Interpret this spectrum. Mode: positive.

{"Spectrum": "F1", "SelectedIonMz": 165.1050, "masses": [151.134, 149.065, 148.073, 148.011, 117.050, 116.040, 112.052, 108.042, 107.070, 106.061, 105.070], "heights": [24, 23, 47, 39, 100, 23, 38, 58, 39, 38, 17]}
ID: Formula: undetermined. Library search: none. Retention time: 4.7 min.

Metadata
Organism or sample type: Bacteria (unidentified marine isolate)
Instrument: micrOTOF-Q II
Study design: Marine bacteria isolates were grown in A1 liquid medium and extracted with ethyl acetate for molecular networking. Isolates are annotated with insecticidal and cytotoxic activity and origin.
Method: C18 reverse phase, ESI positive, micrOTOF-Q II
Insecticidal activity class: C
Material: bacterial culture extract
Extract: ethyl acetate
Medium: A1 liquid medium
Data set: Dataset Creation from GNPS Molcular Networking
